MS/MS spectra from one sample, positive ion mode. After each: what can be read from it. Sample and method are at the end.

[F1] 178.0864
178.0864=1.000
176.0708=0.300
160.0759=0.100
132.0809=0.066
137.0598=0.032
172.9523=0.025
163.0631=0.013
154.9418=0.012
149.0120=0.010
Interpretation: Ion formula C10H12NO2+; adduct and structure open. It comes off at 0.3 min.

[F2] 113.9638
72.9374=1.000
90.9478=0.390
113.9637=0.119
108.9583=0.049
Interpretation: Likely iron adduct ion: FeC2H4NO+. It comes off at 0.3 min.

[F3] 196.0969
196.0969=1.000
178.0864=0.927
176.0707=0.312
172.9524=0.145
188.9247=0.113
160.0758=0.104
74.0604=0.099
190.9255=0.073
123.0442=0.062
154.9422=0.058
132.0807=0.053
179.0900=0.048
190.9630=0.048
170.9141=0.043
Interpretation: Tentatively N-methyl-4,6,7-trihydroxy-1,2,3,4-tetrahydroisoquinoline, CN1Cc2cc(O)c(O)cc2C(O)C1 (C10H13NO3, [M+H]+). It comes off at 0.3 min.
Ranked candidates for C10H13NO3 [M+H]+: N-methyl-4,6,7-trihydroxy-1,2,3,4-tetrahydroisoquinoline, CN1Cc2cc(O)c(O)cc2C(O)C1 (0.55); 2-methyl-3,4-dihydro-1H-isoquinoline-4,7,8-triol, CN1Cc2c(ccc(O)c2O)C(O)C1 (0.09); CN1Cc2cc(O)c(O)cc2CC1O (in silico) (0.03); something else (0.33)
Peak assignments: 74.0604 = C3H8NO+; 123.0442 = C7H7O2+; 132.0807 = C9H10N+; 160.0758 = C10H10NO+; 178.0864 = C10H12NO2+; 196.0969 = C10H14NO3+ precursor

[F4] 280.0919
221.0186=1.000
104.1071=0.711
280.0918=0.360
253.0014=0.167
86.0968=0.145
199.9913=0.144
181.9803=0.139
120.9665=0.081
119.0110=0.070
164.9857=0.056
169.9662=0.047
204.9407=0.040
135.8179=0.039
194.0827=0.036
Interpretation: Likely Glycero-3-phosphocholine, C[N+](C)(C)CCOP(=O)([O-])OCC(O)CO (C8H20NO6P, [M+Na]+). A better scan would help confirm this. It comes off at 0.3 min.
Ranked candidates for C8H20NO6P [M+Na]+: Glycero-3-phosphocholine, C[N+](C)(C)CCOP(=O)([O-])OCC(O)CO (0.78); beta-glycerylphosphocholine, C[N+](C)(C)CCOP(=O)([O-])OC(CO)CO (0.03); something else (0.19)
Peak assignments: 86.0968 = C5H12N+; 104.1071 = C5H14NO+ choline; 221.0186 = C5H11NaO6P+ from *CCOP(=O)([O-])OCC(O)CO; 280.0918 = C8H20NNaO6P+ precursor

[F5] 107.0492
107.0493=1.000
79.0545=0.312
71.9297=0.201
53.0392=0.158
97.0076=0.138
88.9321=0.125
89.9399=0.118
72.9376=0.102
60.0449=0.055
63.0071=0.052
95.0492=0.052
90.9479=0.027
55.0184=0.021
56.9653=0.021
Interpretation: Ion formula C7H7O+; adduct and structure open. May be an in-source fragment. It comes off at 0.3 min.

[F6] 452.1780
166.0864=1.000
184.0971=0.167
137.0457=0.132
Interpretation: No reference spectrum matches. Formula candidates: C19H26N5O8+ (score 0.37, explains 95%). Low-mass fragments fit 137.0457 C5H5N4O+. It comes off at 0.4 min.

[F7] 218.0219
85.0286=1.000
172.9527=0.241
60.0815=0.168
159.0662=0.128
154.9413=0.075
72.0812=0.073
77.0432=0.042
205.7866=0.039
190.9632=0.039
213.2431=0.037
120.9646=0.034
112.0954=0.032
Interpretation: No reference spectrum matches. No formula scored well. Low-mass fragments fit 85.0286 C4H5O2+. Commonly read as 85.0286 (the acylcarnitine marker), though other structures fit. It comes off at 0.5 min.

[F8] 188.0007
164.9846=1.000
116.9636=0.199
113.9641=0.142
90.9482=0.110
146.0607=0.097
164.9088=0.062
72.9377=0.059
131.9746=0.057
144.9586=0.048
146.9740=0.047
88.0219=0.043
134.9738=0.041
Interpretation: Reads as inorganic or metal-containing ion. It comes off at 1.3 min.

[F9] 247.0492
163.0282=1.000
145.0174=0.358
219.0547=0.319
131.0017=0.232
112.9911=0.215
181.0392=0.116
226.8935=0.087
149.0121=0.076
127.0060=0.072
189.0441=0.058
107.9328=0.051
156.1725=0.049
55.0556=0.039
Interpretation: Reads as metal adduct ion. It comes off at 1.3 min.

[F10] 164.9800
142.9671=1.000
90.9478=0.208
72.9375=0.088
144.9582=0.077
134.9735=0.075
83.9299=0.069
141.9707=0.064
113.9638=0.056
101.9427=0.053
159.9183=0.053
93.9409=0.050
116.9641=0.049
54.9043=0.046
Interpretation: Reads as inorganic or metal-containing ion. It comes off at 1.3 min.

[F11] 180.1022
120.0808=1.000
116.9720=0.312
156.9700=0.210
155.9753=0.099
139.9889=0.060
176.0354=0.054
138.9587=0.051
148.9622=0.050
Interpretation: Tentatively Methyl l-phenylalaninate, COC(=O)C(N)Cc1ccccc1 (C10H13NO2, [M+H]+). It comes off at 1.3 min.
Ranked candidates for C10H13NO2 [M+H]+: Methyl l-phenylalaninate, COC(=O)C(N)Cc1ccccc1 (0.58); something else (0.42)
Peak assignments: 120.0808 = C8H10N+

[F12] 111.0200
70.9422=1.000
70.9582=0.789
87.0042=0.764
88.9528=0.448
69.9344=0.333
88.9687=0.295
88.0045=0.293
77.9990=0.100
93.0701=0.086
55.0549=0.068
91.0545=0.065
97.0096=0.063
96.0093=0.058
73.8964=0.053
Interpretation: Reads as inorganic or metal-containing ion. It comes off at 2.7 min.

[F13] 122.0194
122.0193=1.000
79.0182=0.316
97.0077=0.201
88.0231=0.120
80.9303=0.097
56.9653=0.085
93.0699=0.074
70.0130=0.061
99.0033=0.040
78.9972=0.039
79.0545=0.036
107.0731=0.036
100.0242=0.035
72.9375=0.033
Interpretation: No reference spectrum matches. No formula scored well. It comes off at 3.8 min.

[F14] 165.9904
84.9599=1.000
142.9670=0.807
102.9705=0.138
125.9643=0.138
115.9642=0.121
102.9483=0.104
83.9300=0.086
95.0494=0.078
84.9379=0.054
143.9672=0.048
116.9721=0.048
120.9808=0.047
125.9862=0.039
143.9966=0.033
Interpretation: Reads as inorganic or metal-containing ion. It comes off at 3.9 min.

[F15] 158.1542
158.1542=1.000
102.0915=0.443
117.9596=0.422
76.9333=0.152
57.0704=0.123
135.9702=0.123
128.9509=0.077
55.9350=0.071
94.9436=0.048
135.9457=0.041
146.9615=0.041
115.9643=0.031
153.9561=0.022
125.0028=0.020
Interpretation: C9H20NO+; most likely C9H19NO as [M+H]+. No structure assigned. It comes off at 4.6 min.

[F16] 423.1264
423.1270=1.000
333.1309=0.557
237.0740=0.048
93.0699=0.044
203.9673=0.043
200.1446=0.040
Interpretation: C18H24NaO10+; most likely C18H24O10 as [M+Na]+. No structure assigned. Likely class: Carboxylic acids and derivatives. It comes off at 4.7 min.
Ranked candidates for C18H24O10 [M+Na]+: CC(=O)OC(CC(C)OC(=O)C(=O)O)CC(CC1CC=CC(=O)O1)OC(C)=O (in silico) (0.09); CC(=O)OC(C)CC(CC(CC1CC=CC(=O)O1)OC(C)=O)OC(=O)C(=O)O (in silico) (0.04); something else (0.87)
Peak assignments: 93.0699 = C7H9+; 237.0740 = C10H14NaO5+; 333.1309 = C16H22NaO6+; 423.1270 = C18H24NaO10+ precursor

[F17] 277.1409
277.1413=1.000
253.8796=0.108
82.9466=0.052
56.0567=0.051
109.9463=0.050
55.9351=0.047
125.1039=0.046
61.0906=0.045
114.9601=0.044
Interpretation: Ion formula C14H22NaO4+; adduct and structure open. This ion alone may not settle the call. It comes off at 4.8 min.

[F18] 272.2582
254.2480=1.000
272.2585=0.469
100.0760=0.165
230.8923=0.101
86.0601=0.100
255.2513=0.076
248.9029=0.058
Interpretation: C16H34NO2+; most likely C16H33NO2 as [M+H]+. No structure assigned. It comes off at 5.1 min.
Ranked candidates for C16H33NO2 [M+H]+: CCCCCCCCCCCCN1CCOC(O)C1 (in silico) (0.11); something else (0.89)
Peak assignments: 86.0601 = C4H8NO+; 100.0760 = C5H10NO+; 254.2480 = C16H32NO+; 272.2585 = C16H34NO2+ precursor

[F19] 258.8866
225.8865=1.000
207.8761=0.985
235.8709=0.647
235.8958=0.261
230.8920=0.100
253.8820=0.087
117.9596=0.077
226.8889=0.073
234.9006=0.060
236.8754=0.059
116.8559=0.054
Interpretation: Likely iron adduct ion: Fe2C4H5NO5+. It comes off at 5.3 min.

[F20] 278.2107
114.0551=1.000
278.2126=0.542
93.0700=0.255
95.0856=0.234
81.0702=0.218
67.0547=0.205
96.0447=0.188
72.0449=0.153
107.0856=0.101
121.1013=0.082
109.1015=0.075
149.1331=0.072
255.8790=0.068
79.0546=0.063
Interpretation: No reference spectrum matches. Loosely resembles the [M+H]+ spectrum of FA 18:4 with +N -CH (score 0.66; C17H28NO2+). No formula scored well. Low-mass fragments fit 149.1331 C11H17+, 121.1013 C9H13+, 114.0551 C5H8NO2+, 109.1015 C8H13+, 107.0856 C8H11+, 96.0447 C5H6NO+, 95.0856 C7H11+, 93.0700 C7H9+, 81.0702 C6H9+, 79.0546 C6H7+, 72.0449 C3H6NO+, 67.0547 C5H7+. It comes off at 5.9 min.

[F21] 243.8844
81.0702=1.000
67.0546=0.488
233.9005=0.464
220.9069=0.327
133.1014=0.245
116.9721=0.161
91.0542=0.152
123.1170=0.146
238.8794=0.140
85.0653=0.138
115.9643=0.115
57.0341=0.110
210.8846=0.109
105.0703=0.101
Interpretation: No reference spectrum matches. No formula scored well. It comes off at 6.3 min.

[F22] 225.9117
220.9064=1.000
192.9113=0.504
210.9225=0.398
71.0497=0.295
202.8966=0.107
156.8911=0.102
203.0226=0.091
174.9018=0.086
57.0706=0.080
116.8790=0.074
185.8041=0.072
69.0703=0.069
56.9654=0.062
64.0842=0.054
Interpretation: Reads as inorganic or metal-containing ion. It comes off at 6.4 min.

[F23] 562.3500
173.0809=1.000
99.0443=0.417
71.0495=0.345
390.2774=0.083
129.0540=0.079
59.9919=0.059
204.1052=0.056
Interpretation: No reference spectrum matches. No formula scored well. Low-mass fragments fit 173.0809 C8H13O4+, 99.0443 C5H7O2+, 71.0495 C4H7O+. It comes off at 6.9 min.

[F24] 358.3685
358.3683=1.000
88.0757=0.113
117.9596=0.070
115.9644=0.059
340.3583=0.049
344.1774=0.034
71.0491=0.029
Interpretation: C22H48NO2+; most likely C22H47NO2 as [M+H]+. No structure assigned. It comes off at 7.0 min.
Ranked candidates for C22H44O2 [M+NH4]+: behenic-acid, CCCCCCCCCCCCCCCCCCCCCC(=O)O (0.18); Butyl stearate, CCCCCCCCCCCCCCCCCC(=O)OCCCC (0.03); something else (0.79)
Peak assignments: 71.0491 = C4H7O+; 88.0757 = C4H10NO+; 340.3583 = C22H46NO+; 358.3683 = C22H48NO2+ precursor

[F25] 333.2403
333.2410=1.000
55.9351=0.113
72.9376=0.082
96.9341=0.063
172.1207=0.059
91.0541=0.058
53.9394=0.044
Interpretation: Ion formula C19H34NaO3+; adduct and structure open. This ion alone may not settle the call. It comes off at 7.3 min.

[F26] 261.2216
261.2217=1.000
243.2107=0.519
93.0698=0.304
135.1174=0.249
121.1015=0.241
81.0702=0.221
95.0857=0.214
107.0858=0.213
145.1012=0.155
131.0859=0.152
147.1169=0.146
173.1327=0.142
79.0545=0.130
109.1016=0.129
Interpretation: Tentatively the lipid FA 18:3 (C18H30O2, [M+H-H2O]+). It comes off at 7.5 min.
Peak assignments: 79.0545 = C6H7+; 81.0702 = C6H9+; 93.0698 = C7H9+; 95.0857 = C7H11+; 107.0858 = C8H11+; 109.1016 = C8H13+; 121.1015 = C9H13+; 131.0859 = C10H11+; 135.1174 = C10H15+; 145.1012 = C11H13+; 147.1169 = C11H15+; 173.1327 = C13H17+; 243.2107 = C18H27+; 261.2217 = C18H29O+ precursor

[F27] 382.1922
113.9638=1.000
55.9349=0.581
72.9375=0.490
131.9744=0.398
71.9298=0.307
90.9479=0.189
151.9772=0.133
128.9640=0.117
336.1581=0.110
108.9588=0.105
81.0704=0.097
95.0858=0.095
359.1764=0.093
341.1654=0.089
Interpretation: Likely iron adduct ion: FeC18H34N2O3+. It comes off at 7.6 min.

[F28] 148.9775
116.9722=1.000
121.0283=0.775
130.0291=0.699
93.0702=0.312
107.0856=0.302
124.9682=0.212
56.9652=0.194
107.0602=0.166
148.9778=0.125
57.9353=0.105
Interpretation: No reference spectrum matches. No formula scored well. It comes off at 7.6 min.

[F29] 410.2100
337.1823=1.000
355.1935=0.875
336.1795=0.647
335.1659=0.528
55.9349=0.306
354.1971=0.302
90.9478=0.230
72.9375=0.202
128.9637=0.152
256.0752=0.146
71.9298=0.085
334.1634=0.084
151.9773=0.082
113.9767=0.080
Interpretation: Likely iron adduct ion: FeC16H39N4O2Cl+. A better scan would help confirm this. It comes off at 7.8 min.

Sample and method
Organism or sample type: Mus musculus
Acquired on: Q Exactive
Study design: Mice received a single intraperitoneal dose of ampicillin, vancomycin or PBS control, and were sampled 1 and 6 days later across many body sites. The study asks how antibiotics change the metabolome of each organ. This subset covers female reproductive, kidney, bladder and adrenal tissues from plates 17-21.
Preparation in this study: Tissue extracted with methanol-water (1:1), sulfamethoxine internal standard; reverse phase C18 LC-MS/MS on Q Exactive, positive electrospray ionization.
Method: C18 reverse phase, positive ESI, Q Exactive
Material: adrenal gland
Sex: female
Extract: methanol-water (1:1)
Project: ABX 3D Mouse Plates 17-21
